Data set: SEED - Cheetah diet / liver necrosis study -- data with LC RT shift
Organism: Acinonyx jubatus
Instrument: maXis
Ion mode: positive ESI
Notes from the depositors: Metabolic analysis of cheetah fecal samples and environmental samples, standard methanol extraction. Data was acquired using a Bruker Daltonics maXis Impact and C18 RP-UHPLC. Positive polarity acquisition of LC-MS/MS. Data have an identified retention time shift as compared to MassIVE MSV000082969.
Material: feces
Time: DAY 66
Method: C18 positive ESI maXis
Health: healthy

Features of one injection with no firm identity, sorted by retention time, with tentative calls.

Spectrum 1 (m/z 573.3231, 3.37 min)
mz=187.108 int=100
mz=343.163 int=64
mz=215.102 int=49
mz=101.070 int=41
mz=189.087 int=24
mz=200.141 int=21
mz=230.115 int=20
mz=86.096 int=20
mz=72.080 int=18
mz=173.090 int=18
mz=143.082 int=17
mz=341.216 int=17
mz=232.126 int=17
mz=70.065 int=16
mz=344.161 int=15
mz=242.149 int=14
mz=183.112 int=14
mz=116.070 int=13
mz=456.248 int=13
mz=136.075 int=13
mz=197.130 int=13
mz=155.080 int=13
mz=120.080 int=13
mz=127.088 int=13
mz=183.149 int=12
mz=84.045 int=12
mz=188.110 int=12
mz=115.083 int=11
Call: C25H45N6O9+; most likely C25H44N6O9 as [M+H]+. No structure assigned. Likely class: Carboxylic acids and derivatives. (p = 0.88).
Candidates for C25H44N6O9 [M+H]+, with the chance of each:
CC(C)CC(NC(=O)C(CCC(N)=O)NC(=O)C(NC(=O)C(N)CC(=O)O)C(C)C)C(=O)NC(C(=O)O)C(C)C (in silico) 7%
CCC(C)C(NC(=O)C(CCC(N)=O)NC(=O)C(NC(=O)C(N)CC(=O)O)C(C)C)C(=O)NC(C(=O)O)C(C)C (in silico) 4%
other 89%
Fragment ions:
m/z 456.248 C23H32N6O4+•
m/z 343.163 C16H25NO7+•
m/z 242.149 C11H20N3O3+
m/z 215.102 C9H15N2O4+
m/z 187.108 C8H15N2O3+
m/z 183.149 C10H19N2O+
m/z 183.112 C9H15N2O2+
m/z 155.080 C7H11N2O2+
m/z 143.082 C6H11N2O2+
m/z 136.075 C8H10NO+
m/z 120.080 C8H10N+
m/z 116.070 C5H10NO2+
m/z 101.070 C4H9N2O+
m/z 86.096 C5H12N+
m/z 84.045 C4H6NO+
m/z 72.080 C4H10N+
m/z 70.065 C4H8N+

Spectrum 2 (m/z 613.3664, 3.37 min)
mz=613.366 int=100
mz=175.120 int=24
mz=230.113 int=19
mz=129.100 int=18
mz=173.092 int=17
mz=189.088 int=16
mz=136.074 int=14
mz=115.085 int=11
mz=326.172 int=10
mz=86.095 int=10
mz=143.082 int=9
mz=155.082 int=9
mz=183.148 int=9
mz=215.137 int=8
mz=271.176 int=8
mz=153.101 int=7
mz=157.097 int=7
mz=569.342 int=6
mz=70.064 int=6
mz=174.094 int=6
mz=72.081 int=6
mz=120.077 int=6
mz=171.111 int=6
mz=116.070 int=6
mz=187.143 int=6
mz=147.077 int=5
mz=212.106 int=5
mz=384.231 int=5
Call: C27H49N8O8+; most likely C27H48N8O8 as [M+H]+. No structure assigned. A better scan would help confirm this. (p = 0.87).
Fragment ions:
m/z 613.366 precursor
m/z 271.176 C12H23N4O3+
m/z 212.106 C14H14NO+
m/z 189.088 C8H9N6+
m/z 187.143 C9H19N2O2+
m/z 183.148 C10H19N2O+
m/z 173.092 C7H13N2O3+
m/z 157.097 C7H13N2O2+
m/z 155.082 C7H11N2O2+
m/z 153.101 C8H13N2O+
m/z 143.082 C6H11N2O2+
m/z 136.074 C6H8N4+•
m/z 120.077 C3H10N3O2+
m/z 116.070 C5H10NO2+
m/z 115.085 C5H11N2O+
m/z 72.081 C4H10N+
m/z 70.064 C4H8N+

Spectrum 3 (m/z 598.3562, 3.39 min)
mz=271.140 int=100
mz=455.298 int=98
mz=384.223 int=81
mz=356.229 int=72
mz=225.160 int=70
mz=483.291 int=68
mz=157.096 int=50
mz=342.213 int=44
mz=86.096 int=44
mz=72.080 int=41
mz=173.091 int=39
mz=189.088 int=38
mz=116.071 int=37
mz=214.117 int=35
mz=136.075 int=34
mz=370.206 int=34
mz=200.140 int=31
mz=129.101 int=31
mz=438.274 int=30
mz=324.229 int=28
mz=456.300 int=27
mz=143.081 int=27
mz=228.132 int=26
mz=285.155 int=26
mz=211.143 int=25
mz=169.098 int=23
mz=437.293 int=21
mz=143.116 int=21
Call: C27H48N7O8+; most likely C27H47N7O8 as [M+H]+. No structure assigned. (p = 0.79).
Fragment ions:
m/z 384.223 C17H30N5O5+
m/z 370.206 C16H28N5O5+
m/z 356.229 C16H30N5O4+
m/z 342.213 C15H28N5O4+
m/z 228.132 C8H16N6O2+•
m/z 214.117 C9H16N3O3+
m/z 211.143 C11H19N2O2+
m/z 189.088 C8H9N6+
m/z 173.091 C7H13N2O3+
m/z 143.081 C6H11N2O2+
m/z 136.075 C8H10NO+
m/z 129.101 C6H13N2O+
m/z 86.096 C5H12N+
m/z 72.080 C4H10N+

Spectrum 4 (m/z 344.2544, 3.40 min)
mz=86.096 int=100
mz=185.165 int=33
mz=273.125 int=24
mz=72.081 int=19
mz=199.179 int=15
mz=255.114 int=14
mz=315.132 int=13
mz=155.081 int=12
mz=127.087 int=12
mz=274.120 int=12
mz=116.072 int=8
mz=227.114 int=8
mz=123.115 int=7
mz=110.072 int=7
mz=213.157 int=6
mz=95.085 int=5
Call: Ion formula probably C17H34N3O4+. (p = 0.66).
Candidates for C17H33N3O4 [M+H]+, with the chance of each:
Leu-Ile-Val, CCC(C)C(NC(=O)C(N)CC(C)C)C(=O)NC(C(=O)O)C(C)C 5%
CCCC(NC(=O)C(NC(=O)C(N)CC(C)C)C(C)CC)C(=O)O (in silico) 5%
Leu-Val-Ile, CCC(C)C(NC(=O)C(NC(=O)C(N)CC(C)C)C(C)C)C(=O)O 4%
other 86%
Fragment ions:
m/z 199.179 C11H23N2O+
m/z 155.081 C7H11N2O2+
m/z 127.087 C6H11N2O+
m/z 95.085 C7H11+
m/z 86.096 C5H12N+
m/z 72.081 C4H10N+

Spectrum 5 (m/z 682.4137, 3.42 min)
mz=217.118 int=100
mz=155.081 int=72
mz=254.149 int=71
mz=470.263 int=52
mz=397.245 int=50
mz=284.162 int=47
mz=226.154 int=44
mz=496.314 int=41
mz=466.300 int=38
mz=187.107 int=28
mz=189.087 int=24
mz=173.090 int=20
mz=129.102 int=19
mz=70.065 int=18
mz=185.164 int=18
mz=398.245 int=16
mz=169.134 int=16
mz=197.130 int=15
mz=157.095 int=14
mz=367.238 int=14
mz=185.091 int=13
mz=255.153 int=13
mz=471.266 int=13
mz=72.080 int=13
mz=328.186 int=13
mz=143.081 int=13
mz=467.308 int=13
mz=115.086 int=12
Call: Ion formula probably C32H56N7O9+. (p = 0.65).
Fragment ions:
m/z 496.314 C29H42N3O4+
m/z 398.245 C25H34O4+•
m/z 367.238 C23H31N2O2+
m/z 284.162 C14H18N7+
m/z 254.149 C12H20N3O3+
m/z 226.154 C11H20N3O2+
m/z 217.118 C9H17N2O4+
m/z 187.107 C8H15N2O3+
m/z 185.164 C10H21N2O+
m/z 185.091 C8H13N2O3+
m/z 155.081 C7H11N2O2+
m/z 143.081 C6H11N2O2+
m/z 129.102 C6H13N2O+
m/z 115.086 C5H11N2O+
m/z 72.080 C4H10N+
m/z 70.065 C4H8N+

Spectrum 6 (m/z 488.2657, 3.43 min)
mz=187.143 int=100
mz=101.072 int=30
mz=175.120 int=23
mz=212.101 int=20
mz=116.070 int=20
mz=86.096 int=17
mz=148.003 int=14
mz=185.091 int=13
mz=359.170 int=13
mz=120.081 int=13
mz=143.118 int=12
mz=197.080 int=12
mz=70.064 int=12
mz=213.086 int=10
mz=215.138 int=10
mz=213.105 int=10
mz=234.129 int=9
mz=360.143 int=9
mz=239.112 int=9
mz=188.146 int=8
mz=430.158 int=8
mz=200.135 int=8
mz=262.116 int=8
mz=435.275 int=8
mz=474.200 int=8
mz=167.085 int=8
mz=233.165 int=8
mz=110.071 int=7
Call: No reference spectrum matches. Formula: undetermined. By mass alone: 116.070 C5H10NO2+, 86.096 C5H12N+. Commonly read as 86.096 (leucine or isoleucine immonium), though other structures fit.

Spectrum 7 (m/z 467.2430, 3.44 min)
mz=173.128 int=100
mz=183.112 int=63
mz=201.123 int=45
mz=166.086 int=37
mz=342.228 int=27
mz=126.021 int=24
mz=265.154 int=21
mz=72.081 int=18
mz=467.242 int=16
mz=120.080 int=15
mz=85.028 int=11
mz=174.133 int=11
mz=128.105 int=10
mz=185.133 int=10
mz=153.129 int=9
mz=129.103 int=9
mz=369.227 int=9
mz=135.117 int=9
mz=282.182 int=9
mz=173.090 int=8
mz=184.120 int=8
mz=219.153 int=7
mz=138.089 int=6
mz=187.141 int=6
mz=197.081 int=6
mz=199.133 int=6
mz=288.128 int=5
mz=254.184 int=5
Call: C20H39N2O8S+; most likely C20H38N2O8S as [M+H]+. No structure assigned. A better scan would help confirm this. (p = 0.80).
Candidates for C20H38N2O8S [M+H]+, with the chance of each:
C[N+](C)(C)CC(CC(=O)[O-])OC(=O)CCCCCCCCCC(=O)NCCS(=O)(=O)O (in silico) 16%
other 84%
Fragment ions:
m/z 467.242 precursor
m/z 369.227 C20H33O6+ (loss of H6N2O2S)
m/z 219.153 C10H23N2OS+
m/z 201.123 C9H17N2O3+
m/z 199.133 C11H19O3+
m/z 197.081 C10H13O4+
m/z 185.133 C14H17+
m/z 183.112 C9H15N2O2+
m/z 173.128 C8H17N2O2+
m/z 166.086 C9H12NO2+
m/z 135.117 C10H15+
m/z 126.021 C2H8NO3S+
m/z 120.080 C8H10N+
m/z 85.028 C4H5O2+
m/z 72.081 C4H10N+

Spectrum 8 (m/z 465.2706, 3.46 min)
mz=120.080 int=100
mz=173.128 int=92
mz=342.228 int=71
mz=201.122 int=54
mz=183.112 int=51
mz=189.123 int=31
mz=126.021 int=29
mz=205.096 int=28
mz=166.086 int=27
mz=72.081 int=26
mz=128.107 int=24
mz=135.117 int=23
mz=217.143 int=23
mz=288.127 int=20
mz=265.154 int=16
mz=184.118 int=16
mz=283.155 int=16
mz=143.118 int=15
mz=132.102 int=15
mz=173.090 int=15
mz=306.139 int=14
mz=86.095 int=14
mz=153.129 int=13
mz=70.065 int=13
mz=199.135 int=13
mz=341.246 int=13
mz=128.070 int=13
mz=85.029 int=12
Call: Ion formula probably C23H37N4O6+. (p = 0.77).
Candidates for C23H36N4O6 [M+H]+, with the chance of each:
CC(C)CC(NC(=O)C(N)CO)C(=O)NC(Cc1ccccc1)C(=O)NC(C(=O)O)C(C)C 7%
CC(C)C(NC(=O)C(N)C(C)O)C(=O)NC(C(=O)NC(Cc1ccccc1)C(=O)O)C(C)C (in silico) 4%
CCC(C)C(NC(=O)C(N)CO)C(=O)NC(C(=O)NC(Cc1ccccc1)C(=O)O)C(C)C (in silico) 3%
other 86%
Fragment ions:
m/z 342.228 C18H32NO5+
m/z 341.246 C21H31N3O+•
m/z 283.155 C18H21NO2+•
m/z 265.154 C14H21N2O3+
m/z 217.143 C11H21O4+
m/z 205.096 C11H13N2O2+
m/z 201.122 C9H17N2O3+
m/z 199.135 C14H17N+•
m/z 189.123 C8H17N2O3+
m/z 183.112 C9H15N2O2+
m/z 173.128 C8H17N2O2+
m/z 166.086 C9H12NO2+
m/z 143.118 C7H15N2O+
m/z 135.117 C10H15+
m/z 132.102 C6H14NO2+
m/z 128.107 C7H14NO+
m/z 128.070 C6H10NO2+
m/z 120.080 C8H10N+
m/z 85.029 C4H5O2+
m/z 72.081 C4H10N+
m/z 70.065 C4H8N+

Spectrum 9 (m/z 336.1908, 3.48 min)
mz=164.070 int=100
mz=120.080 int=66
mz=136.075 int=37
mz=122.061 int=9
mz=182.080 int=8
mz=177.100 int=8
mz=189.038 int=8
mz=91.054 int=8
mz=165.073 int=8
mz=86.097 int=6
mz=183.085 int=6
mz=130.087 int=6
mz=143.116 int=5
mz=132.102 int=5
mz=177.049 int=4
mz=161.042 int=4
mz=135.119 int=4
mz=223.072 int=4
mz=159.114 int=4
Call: Tentatively Gly-Leu-Phe, CC(C)CC(NC(=O)CN)C(=O)NC(Cc1ccccc1)C(=O)O or a related isomer (C17H25N3O4, [M+H]+). (p = 0.50).
Candidates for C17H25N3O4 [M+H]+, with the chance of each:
Gly-Leu-Phe, CC(C)CC(NC(=O)CN)C(=O)NC(Cc1ccccc1)C(=O)O 13%
Leu-Gly-Phe, CC(C)CC(N)C(=O)NCC(=O)NC(Cc1ccccc1)C(=O)O 4%
Gly-Ile-Phe, CCC(C)C(NC(=O)CN)C(=O)NC(Cc1ccccc1)C(=O)O 4%
other 79%
Fragment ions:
m/z 182.080 C9H12NO3+
m/z 164.070 C9H10NO2+
m/z 136.075 C8H10NO+
m/z 132.102 C6H14NO2+
m/z 120.080 C8H10N+
m/z 91.054 C7H7+
m/z 86.097 C5H12N+

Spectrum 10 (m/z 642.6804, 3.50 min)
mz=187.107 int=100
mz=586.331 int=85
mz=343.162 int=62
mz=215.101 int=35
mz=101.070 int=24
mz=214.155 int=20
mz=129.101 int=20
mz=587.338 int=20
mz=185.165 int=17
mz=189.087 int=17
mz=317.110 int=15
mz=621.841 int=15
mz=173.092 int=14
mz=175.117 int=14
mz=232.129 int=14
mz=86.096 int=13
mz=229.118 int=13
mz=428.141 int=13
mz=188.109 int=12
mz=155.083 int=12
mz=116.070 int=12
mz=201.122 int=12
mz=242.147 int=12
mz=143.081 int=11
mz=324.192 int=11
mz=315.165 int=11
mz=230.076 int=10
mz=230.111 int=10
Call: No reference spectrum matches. Formula: undetermined. By mass alone: 143.081 C6H11N2O2+, 116.070 C5H10NO2+, 101.070 C4H9N2O+, 86.096 C5H12N+.

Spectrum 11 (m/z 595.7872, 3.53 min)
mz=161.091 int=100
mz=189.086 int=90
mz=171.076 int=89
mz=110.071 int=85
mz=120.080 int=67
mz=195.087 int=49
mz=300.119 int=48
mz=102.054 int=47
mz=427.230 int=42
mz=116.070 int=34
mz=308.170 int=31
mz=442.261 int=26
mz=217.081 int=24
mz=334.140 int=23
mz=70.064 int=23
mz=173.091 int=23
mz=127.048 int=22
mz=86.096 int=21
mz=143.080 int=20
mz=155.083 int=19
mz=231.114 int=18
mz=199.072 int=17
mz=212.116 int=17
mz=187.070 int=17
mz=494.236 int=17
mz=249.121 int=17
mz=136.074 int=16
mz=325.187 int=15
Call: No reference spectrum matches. Formula: undetermined. By mass alone: 173.091 C7H13N2O3+, 171.076 C7H11N2O3+, 161.091 C6H13N2O3+, 120.080 C8H10N+, 116.070 C5H10NO2+, 110.071 C5H8N3+, 102.054 C4H8NO2+, 86.096 C5H12N+, 70.064 C4H8N+. Commonly read as 120.080 (phenylalanine immonium), 110.071 (histidine immonium), 86.096 (leucine or isoleucine immonium), though other structures fit.

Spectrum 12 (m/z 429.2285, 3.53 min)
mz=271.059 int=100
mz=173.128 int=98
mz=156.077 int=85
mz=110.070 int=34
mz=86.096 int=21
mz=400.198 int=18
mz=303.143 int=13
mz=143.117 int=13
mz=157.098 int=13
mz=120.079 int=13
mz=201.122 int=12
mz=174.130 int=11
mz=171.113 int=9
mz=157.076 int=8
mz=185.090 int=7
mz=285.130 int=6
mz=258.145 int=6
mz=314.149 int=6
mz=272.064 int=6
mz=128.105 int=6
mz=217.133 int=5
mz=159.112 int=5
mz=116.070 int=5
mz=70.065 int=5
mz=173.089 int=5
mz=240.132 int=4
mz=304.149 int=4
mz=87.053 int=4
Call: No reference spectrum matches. Formula: undetermined. By mass alone: 157.076 C10H9N2+, 110.070 C5H8N3+, 86.096 C5H12N+. Commonly read as 110.070 (histidine immonium), 86.096 (leucine or isoleucine immonium), though other structures fit.

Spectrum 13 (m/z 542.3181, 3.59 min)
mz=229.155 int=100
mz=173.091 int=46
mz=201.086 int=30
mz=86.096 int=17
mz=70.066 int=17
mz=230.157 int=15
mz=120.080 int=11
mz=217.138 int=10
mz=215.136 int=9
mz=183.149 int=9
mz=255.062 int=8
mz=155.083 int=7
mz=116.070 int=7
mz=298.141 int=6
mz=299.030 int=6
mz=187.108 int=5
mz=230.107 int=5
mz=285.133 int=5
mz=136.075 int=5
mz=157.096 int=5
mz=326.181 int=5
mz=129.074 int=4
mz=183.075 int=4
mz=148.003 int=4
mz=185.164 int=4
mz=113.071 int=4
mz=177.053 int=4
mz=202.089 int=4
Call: C25H44N5O8+; most likely C25H43N5O8 as [M+H]+. No structure assigned.

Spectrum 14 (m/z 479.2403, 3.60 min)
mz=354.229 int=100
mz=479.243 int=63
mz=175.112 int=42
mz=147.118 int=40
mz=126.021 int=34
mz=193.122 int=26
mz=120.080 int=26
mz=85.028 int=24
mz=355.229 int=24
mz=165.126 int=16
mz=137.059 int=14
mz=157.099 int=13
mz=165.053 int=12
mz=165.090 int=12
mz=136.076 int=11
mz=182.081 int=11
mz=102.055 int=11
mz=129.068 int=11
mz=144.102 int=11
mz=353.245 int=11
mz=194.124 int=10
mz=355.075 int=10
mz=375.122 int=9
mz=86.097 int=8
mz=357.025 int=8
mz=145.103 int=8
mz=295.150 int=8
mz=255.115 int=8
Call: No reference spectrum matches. Formula: undetermined. By mass alone: 136.076 C8H10NO+, 120.080 C8H10N+, 102.055 C4H8NO2+, 86.097 C5H12N+, 85.028 C4H5O2+. Commonly read as 120.080 (phenylalanine immonium), though other structures fit.

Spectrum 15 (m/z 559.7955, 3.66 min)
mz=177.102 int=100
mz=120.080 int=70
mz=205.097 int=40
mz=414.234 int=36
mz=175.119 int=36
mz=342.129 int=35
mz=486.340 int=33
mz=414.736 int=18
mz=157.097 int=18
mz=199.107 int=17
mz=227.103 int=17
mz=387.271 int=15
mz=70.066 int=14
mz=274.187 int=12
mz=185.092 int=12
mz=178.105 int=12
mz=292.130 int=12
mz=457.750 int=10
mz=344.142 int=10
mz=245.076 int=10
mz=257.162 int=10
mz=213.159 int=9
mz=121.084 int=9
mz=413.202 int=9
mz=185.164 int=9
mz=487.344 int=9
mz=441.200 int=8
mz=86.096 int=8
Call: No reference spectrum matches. Formula: undetermined. By mass alone: 157.097 C7H13N2O2+, 120.080 C8H10N+, 86.096 C5H12N+, 70.066 C4H8N+. Commonly read as 120.080 (phenylalanine immonium), though other structures fit.

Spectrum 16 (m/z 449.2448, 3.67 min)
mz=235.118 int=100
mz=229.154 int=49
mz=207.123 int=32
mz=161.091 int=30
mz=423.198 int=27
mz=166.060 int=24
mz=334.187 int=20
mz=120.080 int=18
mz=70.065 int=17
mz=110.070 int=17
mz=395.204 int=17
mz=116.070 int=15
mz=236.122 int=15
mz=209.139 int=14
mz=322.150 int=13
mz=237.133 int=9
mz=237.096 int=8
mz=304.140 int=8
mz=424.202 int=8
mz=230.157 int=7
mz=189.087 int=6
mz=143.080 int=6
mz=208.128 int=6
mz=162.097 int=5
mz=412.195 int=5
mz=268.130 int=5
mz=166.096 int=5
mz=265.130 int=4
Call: Likely magnesium adduct ion: MgC17H37N4O8+. (p = 0.81)

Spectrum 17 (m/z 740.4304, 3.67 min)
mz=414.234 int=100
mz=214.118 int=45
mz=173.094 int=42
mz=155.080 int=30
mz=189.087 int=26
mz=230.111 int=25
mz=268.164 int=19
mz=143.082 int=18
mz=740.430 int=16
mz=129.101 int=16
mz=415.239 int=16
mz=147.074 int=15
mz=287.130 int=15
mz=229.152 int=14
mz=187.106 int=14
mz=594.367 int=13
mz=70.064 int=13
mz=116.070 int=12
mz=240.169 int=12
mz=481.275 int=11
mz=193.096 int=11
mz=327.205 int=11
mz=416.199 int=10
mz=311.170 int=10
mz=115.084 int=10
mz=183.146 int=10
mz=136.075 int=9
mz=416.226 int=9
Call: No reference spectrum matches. Formula: undetermined. By mass alone: 116.070 C5H10NO2+.

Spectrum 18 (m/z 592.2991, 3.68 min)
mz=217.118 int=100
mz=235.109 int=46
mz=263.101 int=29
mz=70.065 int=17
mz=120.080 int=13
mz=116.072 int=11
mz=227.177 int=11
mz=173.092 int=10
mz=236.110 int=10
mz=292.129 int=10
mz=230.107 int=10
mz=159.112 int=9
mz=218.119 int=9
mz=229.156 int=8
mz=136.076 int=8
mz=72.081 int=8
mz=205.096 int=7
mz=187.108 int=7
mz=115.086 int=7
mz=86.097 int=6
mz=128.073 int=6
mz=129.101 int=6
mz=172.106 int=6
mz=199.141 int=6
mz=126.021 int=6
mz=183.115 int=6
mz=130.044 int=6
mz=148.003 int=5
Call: C28H42N5O9+; most likely C28H41N5O9 as [M+H]+. No structure assigned. (p = 0.78).
Candidates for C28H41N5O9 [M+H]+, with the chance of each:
CC(C)CC(NC(=O)C(Cc1ccccc1)NC(=O)C(N)CC(=O)O)C(=O)N1CCCC1C(=O)NC(C(=O)O)C(C)O (in silico) 7%
CCC(C)C(NC(=O)C(Cc1ccccc1)NC(=O)C(N)CC(=O)O)C(=O)N1CCCC1C(=O)NC(C(=O)O)C(C)O (in silico) 6%
other 87%
Fragment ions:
m/z 292.129 C14H18N3O4+
m/z 263.101 C13H15N2O4+
m/z 235.109 C15H13N3+•
m/z 217.118 C9H17N2O4+
m/z 205.096 C11H13N2O2+
m/z 173.092 C7H13N2O3+
m/z 159.112 C7H15N2O2+
m/z 136.076 C8H10NO+
m/z 129.101 C6H13N2O+
m/z 120.080 C8H10N+
m/z 115.086 C5H11N2O+
m/z 86.097 C5H12N+
m/z 72.081 C4H10N+
m/z 70.065 C4H8N+

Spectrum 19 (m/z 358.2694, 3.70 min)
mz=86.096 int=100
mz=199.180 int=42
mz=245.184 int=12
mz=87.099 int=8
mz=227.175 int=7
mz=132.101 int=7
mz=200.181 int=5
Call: C18H36N3O4+; most likely C18H35N3O4 as [M+H]+. No structure assigned. (p = 0.97).
Candidates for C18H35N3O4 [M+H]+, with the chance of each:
Leu-leu-leu, CC(C)CC(N)C(=O)NC(CC(C)C)C(=O)NC(CC(C)C)C(=O)O 15%
Ile-Ile-Ile, CCC(C)C(N)C(=O)NC(C(=O)NC(C(=O)O)C(C)CC)C(C)CC 4%
other 81%
Fragment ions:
m/z 245.184 C12H25N2O3+
m/z 227.175 C12H23N2O2+
m/z 199.180 C11H23N2O+
m/z 132.101 C6H14NO2+
m/z 86.096 C5H12N+
